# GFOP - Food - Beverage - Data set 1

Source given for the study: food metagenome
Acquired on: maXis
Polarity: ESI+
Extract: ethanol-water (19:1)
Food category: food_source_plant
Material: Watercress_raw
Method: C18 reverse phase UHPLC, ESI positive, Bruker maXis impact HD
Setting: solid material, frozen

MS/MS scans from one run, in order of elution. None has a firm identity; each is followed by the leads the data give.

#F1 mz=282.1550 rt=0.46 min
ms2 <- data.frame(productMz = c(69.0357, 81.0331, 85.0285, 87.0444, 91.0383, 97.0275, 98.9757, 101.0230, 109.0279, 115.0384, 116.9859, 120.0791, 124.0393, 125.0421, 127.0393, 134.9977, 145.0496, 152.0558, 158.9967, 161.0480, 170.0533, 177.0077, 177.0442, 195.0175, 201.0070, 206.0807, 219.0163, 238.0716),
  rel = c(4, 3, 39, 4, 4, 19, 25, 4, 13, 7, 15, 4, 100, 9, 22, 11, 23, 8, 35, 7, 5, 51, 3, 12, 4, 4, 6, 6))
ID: Tentative composition C11H24NO7+. (p = 0.55).
Peaks: 85.0285 C4H5O2+; 91.0383 C3H7O3+; 109.0279 C6H5O2+; 115.0384 C5H7O3+; 124.0393 C6H6NO2+; 127.0393 C6H7O3+; 145.0496 C6H9O4+; 152.0558 C4H10NO5+
Chance of each structure for C11H20O7 [M+NH4]+: CC(C)CC(=O)OC1OC(CO)C(O)C(O)C1O, p=0.19; none of these, p=0.81

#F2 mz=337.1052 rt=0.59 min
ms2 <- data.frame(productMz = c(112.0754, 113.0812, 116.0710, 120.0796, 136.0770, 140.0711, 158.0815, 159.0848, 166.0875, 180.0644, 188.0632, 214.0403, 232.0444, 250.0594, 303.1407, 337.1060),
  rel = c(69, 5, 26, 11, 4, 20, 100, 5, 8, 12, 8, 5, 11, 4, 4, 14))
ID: By mass alone: 158.0815 C7H12NO3+, 140.0711 C7H10NO2+, 116.0710 C5H10NO2+, 112.0754 C6H10NO+.

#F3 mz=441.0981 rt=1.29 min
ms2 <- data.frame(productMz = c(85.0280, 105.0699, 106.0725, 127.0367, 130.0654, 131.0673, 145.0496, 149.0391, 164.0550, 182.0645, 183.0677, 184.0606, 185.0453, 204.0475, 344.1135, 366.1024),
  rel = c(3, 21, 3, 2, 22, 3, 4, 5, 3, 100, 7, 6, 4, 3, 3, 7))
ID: Tentatively Gluconasturtiin, O=S(=O)(O)ON=C(CCc1ccccc1)SC1OC(CO)C(O)C(O)C1O or a related isomer (C15H21NO9S2, [M+NH4]+). Class: Organooxygen compounds. (p = 0.57).
Peaks: 105.0699 C8H9+; 130.0654 C9H8N+; 145.0496 C6H9O4+; 182.0645 C9H12NOS+; 184.0606 C8H10NO4+
Chance of each structure for C15H21NO9S2 [M+NH4]+: Gluconasturtiin, O=S(=O)(O)ON=C(CCc1ccccc1)SC1OC(CO)C(O)C(O)C1O, p=0.13; O=S(=O)(O)OC(CCc1ccccc1)=NSC1OC(CO)C(O)C(O)C1O, p=0.05; none of these, p=0.82

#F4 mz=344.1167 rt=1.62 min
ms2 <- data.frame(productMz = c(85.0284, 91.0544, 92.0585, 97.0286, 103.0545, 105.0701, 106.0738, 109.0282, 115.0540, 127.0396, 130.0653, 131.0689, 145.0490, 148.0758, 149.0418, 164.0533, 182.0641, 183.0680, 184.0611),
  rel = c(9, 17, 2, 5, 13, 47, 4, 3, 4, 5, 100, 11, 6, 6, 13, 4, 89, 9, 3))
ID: Tentatively Desulfogluconasturtiin, OCC1OC(SC(CCc2ccccc2)=NO)C(O)C(O)C1O or a related isomer (C15H21NO6S, [M+H]+). Class: Organooxygen compounds. (p = 0.53).
Peaks: 85.0284 C4H5O2+; 91.0544 C7H7+; 97.0286 C5H5O2+; 103.0545 C8H7+; 105.0701 C8H9+; 127.0396 C6H7O3+; 130.0653 C9H8N+; 145.0490 C6H9O4+; 148.0758 C9H10NO+; 149.0418 C9H9S+; 164.0533 C9H10NS+; 182.0641 C9H12NOS+
Chance of each structure for C15H21NO6S [M+H]+: Desulfogluconasturtiin, OCC1OC(SC(CCc2ccccc2)=NO)C(O)C(O)C1O, p=0.43; none of these, p=0.57

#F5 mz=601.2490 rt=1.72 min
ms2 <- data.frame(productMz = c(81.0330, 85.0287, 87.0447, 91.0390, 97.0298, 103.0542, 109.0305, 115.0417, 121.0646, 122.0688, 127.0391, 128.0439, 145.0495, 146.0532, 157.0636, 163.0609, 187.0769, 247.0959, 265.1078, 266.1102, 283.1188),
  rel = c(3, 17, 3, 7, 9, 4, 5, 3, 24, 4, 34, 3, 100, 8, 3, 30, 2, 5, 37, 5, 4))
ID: By mass alone: 145.0495 C6H9O4+, 127.0391 C6H7O3+, 121.0646 C8H9O+, 91.0390 C3H7O3+, 85.0287 C4H5O2+.

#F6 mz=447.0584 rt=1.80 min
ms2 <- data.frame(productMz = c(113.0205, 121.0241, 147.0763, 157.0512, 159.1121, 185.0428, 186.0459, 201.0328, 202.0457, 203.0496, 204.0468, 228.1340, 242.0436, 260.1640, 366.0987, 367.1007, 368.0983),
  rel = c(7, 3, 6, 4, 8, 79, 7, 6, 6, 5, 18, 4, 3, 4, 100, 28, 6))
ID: Likely formula C15H21NO9S2 ([M+Na]+, ion C15H21NNaO9S2+). Class: Organooxygen compounds. The selected precursor is its M+1 isotope peak. (p = 0.90)

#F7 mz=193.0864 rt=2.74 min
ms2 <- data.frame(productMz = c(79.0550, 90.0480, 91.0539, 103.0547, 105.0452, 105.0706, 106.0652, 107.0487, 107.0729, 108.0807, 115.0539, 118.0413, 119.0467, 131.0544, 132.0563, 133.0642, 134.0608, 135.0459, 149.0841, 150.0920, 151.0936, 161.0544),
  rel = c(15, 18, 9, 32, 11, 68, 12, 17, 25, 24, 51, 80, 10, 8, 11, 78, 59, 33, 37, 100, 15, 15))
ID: Composition C11H13O3+; not identified further. (p = 0.91).
Peaks: 79.0550 C6H7+; 91.0539 C7H7+; 103.0547 C8H7+; 105.0706 C8H9+; 107.0487 C7H7O+; 115.0539 C9H7+; 118.0413 C8H6O+•; 132.0563 C9H8O+•; 133.0642 C9H9O+
Chance of each structure for C11H12O3 [M+H]+: 2,6-dimethoxy-4-prop-1-ynylphenol, CC#Cc1cc(OC)c(O)c(OC)c1, p=0.16; none of these, p=0.84

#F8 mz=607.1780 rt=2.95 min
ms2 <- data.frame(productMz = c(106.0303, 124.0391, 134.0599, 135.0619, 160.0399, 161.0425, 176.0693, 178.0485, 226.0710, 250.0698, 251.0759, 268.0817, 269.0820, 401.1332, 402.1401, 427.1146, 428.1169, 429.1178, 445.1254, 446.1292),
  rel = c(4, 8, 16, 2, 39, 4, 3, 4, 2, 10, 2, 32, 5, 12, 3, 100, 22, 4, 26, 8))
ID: Neutral losses: C6H10O5 to 445.1254, C6H12O6 to 427.1146. By mass alone: 124.0391 C6H6NO2+.

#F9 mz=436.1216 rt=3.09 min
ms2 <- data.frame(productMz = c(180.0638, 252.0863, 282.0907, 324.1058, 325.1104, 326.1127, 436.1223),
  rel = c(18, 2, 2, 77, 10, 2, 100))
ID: Tentative formulas, best first: C16H26N3O7S2+ 0.47.

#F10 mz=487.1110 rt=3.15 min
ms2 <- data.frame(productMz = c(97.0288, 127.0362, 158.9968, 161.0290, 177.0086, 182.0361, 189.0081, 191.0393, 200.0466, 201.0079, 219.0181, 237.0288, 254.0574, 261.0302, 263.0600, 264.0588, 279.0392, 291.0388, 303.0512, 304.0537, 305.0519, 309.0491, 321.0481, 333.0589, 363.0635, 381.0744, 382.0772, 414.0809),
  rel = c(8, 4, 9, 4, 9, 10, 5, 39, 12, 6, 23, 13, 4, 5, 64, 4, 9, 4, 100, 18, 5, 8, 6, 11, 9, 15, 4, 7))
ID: By mass alone: 97.0288 C5H5O2+. Tentative formulas, best first: C22H23N4O5S2+ 0.19.

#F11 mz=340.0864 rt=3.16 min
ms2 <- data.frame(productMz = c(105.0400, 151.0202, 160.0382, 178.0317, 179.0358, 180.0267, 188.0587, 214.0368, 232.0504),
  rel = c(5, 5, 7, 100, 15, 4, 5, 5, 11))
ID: No annotation.

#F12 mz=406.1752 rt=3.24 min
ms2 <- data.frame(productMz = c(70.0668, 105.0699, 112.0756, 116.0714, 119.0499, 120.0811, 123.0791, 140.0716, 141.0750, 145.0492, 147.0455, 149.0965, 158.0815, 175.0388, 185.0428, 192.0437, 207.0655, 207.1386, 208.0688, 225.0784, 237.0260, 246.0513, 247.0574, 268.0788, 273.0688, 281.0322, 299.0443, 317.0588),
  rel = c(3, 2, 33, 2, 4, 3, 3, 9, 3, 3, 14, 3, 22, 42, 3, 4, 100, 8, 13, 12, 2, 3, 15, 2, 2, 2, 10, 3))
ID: By mass alone: 158.0815 C7H12NO3+, 112.0756 C6H10NO+.

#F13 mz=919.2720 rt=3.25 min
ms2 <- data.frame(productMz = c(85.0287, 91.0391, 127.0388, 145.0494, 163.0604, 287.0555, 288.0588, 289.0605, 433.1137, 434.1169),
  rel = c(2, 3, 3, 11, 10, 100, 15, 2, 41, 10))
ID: Likely formula C39H50O25 ([M+H]+, ion C39H51O25+). Class: Flavonoids. (p = 0.94).
Peaks: 145.0494 C6H9O4+; 163.0604 C6H11O5+; 287.0555 C15H11O6+; 433.1137 C21H21O10+
Chance of each structure for C39H50O25 [M+H]+: CC1OC(Oc2cc(O)c3c(=O)c(OC4OC(CO)C(O)C(O)C4OC4OC(CO)C(O)C(O)C4OC4OC(CO)C(O)C(O)C4O)c(-c4ccc(O)cc4)oc3c2)C(O)C(O)C1O, p=0.08; CC1OC(OCC2OC(Oc3c(-c4ccc(O)cc4)oc4cc(OC5OC(CO)C(O)C(O)C5O)cc(O)c4c3=O)C(O)C(OC3OC(CO)C(O)C(O)C3O)C2O)C(O)C(O)C1O, p=0.04; none of these, p=0.88

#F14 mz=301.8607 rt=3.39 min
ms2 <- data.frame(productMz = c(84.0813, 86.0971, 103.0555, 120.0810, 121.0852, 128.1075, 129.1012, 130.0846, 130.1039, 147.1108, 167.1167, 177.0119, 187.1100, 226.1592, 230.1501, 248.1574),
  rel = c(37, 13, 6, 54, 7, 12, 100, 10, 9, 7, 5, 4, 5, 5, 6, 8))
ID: By mass alone: 86.0971 C5H12N+, 84.0813 C5H10N+. Possible markers: 84.0813 (lysine or pipecolate immonium).

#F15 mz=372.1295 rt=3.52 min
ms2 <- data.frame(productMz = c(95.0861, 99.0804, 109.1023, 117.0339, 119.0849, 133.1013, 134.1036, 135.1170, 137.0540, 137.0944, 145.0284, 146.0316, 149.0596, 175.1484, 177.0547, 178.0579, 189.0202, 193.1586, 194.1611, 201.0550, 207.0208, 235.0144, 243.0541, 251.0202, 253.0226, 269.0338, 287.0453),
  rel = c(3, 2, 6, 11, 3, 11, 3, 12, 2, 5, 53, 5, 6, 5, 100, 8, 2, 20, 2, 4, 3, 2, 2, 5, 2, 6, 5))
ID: Likely formula C16H18O9 ([M+NH4]+, ion C16H22NO9+). Class: Cinnamic acids and derivatives. (p = 0.76).
Peaks: 117.0339 C8H5O+; 133.1013 C10H13+; 135.1170 C10H15+; 145.0284 C9H5O2+; 149.0596 C9H9O2+; 175.1484 C13H19+; 177.0547 C10H9O3+; 193.1586 C13H21O+

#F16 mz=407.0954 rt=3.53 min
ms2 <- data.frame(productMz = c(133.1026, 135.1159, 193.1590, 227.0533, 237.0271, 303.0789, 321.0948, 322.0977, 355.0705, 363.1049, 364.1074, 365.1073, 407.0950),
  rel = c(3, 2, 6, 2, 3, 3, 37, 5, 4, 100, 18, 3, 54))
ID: Likely formula C17H20O10 ([M+Na]+, ion C17H20NaO10+). (p = 0.79).
Peaks: 321.0948 C14H18NaO7+; 363.1049 C16H20NaO8+; 407.0950 C17H20NaO10+ (precursor)

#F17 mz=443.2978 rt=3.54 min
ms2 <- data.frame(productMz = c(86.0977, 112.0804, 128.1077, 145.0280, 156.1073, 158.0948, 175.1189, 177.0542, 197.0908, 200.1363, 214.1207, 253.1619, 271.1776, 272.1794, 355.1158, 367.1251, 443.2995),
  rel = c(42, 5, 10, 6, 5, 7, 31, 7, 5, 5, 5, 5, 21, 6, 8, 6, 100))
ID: Likely formula C20H38N6O5 ([M+H]+, ion C20H39N6O5+). Class: Polypeptides. (p = 0.95).
Peaks: 128.1077 C7H14NO+; 145.0280 C9H5O2+; 175.1189 C6H15N4O2+; 177.0542 C10H9O3+; 197.0908 C7H11N5O2+•; 253.1619 C7H21N6O4+; 271.1776 C12H23N4O3+; 443.2995 C20H39N6O5+ (precursor)
Chance of each structure for C20H38N6O5 [M+H]+: Leupeptin acid, CC(=O)NC(CC(C)C)C(=O)NC(CC(C)C)C(=O)NC(CCCN=C(N)N)C(=O)O, p=0.19; CCC(C)C(NC(C)=O)C(=O)NC(CC(C)C)C(=O)NC(CCCN=C(N)N)C(=O)O (in silico), p=0.07; none of these, p=0.74

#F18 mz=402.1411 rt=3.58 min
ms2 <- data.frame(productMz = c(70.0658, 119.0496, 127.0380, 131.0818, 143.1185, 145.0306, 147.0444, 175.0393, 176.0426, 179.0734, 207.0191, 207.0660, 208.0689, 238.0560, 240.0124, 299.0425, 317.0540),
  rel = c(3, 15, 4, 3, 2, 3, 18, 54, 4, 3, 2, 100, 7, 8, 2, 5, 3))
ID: Unknown.

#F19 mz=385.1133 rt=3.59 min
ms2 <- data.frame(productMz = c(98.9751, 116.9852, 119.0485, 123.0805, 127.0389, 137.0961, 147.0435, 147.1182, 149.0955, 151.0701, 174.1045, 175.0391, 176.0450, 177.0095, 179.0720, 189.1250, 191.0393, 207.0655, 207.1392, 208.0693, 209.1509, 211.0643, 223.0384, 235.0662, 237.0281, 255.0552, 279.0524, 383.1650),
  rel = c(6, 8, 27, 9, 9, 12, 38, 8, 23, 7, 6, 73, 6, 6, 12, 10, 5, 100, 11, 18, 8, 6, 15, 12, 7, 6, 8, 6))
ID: Likely formula C17H20O10 ([M+H]+, ion C17H21O10+). Class: Cinnamic acids and derivatives. (p = 0.80).
Peaks: 119.0485 C8H7O+; 123.0805 C8H11O+; 127.0389 C6H7O3+; 137.0961 C9H13O+; 147.0435 C9H7O2+; 149.0955 C10H13O+; 175.0391 C10H7O3+; 207.0655 C11H11O4+
Chance of each structure for C17H20O10 [M+H]+: 6-O-sinapoyl-glucono-1,5-lactone, COc1cc(C=CC(=O)OCC2OC(=O)C(O)C(O)C2O)cc(OC)c1O, p=0.15; none of these, p=0.85
